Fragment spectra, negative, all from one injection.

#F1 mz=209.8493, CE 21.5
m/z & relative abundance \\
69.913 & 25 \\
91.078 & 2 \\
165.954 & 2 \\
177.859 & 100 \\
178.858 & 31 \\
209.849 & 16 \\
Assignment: Reads as inorganic or metal-containing ion. tR 2150 s.

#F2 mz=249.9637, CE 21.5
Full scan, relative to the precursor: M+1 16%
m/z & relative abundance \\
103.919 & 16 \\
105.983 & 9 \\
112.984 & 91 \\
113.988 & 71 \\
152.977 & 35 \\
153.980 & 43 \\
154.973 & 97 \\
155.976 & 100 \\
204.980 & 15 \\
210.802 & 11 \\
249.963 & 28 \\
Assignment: Reads as inorganic or metal-containing ion. tR 2150 s.

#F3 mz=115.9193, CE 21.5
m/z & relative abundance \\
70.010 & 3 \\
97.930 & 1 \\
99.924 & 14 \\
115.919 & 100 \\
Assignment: Reads as inorganic or metal-containing ion. A better scan would help confirm this. tR 2151 s.

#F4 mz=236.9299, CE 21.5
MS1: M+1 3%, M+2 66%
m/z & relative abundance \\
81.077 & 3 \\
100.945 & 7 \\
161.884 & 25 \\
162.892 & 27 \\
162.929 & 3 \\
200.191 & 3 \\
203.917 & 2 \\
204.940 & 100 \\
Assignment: Reads as inorganic or metal-containing ion. tR 2151 s.

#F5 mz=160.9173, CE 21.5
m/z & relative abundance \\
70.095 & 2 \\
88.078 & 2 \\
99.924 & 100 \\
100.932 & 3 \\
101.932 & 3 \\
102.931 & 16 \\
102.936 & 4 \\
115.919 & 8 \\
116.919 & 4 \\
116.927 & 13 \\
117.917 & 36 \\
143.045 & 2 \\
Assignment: Reads as inorganic or metal-containing ion. The spectrum may be mixed. tR 2151 s.

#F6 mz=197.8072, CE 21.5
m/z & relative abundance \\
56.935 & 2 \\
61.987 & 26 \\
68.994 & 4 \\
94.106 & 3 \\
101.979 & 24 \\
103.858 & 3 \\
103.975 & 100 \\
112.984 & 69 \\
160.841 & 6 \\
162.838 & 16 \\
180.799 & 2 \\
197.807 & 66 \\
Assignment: Reads as inorganic or metal-containing ion. The spectrum may be mixed. tR 2151 s.

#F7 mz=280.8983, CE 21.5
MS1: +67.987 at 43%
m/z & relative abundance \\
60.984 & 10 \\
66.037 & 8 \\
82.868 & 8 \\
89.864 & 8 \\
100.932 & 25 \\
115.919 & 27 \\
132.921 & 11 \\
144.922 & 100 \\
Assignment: Reads as inorganic or metal-containing ion. tR 2151 s.

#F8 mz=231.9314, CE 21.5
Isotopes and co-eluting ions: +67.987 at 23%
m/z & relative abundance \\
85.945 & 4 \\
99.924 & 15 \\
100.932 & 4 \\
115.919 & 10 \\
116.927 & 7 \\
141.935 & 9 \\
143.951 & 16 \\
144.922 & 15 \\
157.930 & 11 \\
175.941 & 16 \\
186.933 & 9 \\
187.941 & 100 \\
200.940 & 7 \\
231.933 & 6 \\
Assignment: Reads as inorganic or metal-containing ion. tR 2152 s.

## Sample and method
Species: Solanum lycopersicum
Acquired on: Thermo Q Exactive Plus Orbitrap
Preparation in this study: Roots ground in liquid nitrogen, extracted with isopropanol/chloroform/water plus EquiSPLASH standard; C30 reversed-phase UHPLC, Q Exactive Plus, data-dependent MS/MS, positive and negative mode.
Material: roots
Strain: Moneymaker
Method: C30 reversed phase, negative mode
Treatment: control (no waterlogging)
Extract: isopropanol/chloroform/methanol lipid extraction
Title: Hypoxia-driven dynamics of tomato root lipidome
